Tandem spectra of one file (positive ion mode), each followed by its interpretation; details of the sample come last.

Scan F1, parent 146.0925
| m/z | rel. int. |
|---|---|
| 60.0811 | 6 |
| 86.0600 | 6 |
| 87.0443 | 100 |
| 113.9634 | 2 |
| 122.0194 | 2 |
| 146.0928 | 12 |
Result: [M+H]+ of C5H11N3O2; best candidate, uncertain: 4-guanidinobutanoic acid, NC(N)=NCCCC(=O)O. Class: Carboxylic acids and derivatives. Estimated probability 0.54. Eluted at 93 s.
Possible structures for C5H11N3O2 [M+H]+ (probability): 4-guanidinobutanoic acid, NC(N)=NCCCC(=O)O 0.54; 4-(hydrazinylmethylideneamino)butanoic acid, NN=CNCCCC(=O)O 0.07; not listed 0.39
Peaks: 146.0928: C5H12N3O2+ (precursor); 87.0443: C4H7O2+; 86.0600: C4H8NO+; 60.0811: C3H10N+

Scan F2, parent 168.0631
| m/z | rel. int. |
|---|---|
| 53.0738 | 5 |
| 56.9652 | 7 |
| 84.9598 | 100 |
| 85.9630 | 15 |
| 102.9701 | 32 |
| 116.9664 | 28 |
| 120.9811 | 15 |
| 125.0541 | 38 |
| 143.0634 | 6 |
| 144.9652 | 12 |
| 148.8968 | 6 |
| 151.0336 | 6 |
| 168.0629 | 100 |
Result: Composition C6H11NNaO3+; not identified further. Another ion of the same compound would help confirm this. Much of the strong signal is not assigned to this ion. Eluted at 268 s.

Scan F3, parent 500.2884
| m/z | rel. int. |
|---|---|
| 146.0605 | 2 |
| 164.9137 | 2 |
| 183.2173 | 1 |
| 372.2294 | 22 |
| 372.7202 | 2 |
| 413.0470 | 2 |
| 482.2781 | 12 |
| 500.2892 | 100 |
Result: Ion C29H39N3NaO3+, likely [M+Na]+ of C29H39N3O3; structure open. Another ion of the same compound would help confirm this. Estimated probability 0.85. Eluted at 1084 s.
Peaks: 500.2892: C29H39N3NaO3+ (precursor); 482.2781: C29H37N3NaO2+; 146.0605: C9H8NO+

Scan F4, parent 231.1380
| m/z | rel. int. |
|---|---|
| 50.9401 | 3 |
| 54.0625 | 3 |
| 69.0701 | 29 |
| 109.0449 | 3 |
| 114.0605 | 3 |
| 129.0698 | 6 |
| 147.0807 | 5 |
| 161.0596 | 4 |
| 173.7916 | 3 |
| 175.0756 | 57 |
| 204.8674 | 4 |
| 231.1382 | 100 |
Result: Ion C15H19O2+, likely [M+H]+ of C15H18O2; structure open. Estimated probability 0.79. Eluted at 1119 s.
Peaks: 231.1382: C15H19O2+ (precursor); 175.0756: C11H11O2+; 161.0596: C10H9O2+; 147.0807: C10H11O+; 129.0698: C10H9+; 69.0701: C5H9+

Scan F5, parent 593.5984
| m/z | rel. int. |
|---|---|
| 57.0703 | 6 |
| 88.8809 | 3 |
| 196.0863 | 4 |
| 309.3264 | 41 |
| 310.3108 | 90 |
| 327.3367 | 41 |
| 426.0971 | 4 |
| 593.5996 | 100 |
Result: Tentatively CCCCCCCCCCCCCCCCCC(=O)NCCNC(=O)CCCCCCCCCCCCCCCCC or a related isomer (C38H76N2O2, [M+H]+). Class: Fatty Acyls. Estimated probability 0.52. Eluted at 1182 s.
Possible structures for C38H76N2O2 [M+H]+ (probability): CCCCCCCCCCCCCCCCCC(=O)NCCNC(=O)CCCCCCCCCCCCCCCCC 0.43; not listed 0.57
Peaks: 593.5996: C38H77N2O2+ (precursor); 327.3367: C20H43N2O+; 310.3108: C20H40NO+; 309.3264: C20H41N2+; 57.0703: C4H9+

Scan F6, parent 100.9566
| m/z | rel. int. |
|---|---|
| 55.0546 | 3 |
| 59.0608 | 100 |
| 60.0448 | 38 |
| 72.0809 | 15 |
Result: Unassigned. Eluted at 1365 s.

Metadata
Sample origin: Camellia sinensis
Instrument: Thermo Q-Exactive Focus
Time: 2 years storage
Material: dark tea leaves
Factory: Hunan Baishaxi Tea Factory Co. Ltd
Treatment: Fuzhuan brick tea
Title: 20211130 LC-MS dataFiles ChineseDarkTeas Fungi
Tags: Chinese dark teas, fungi
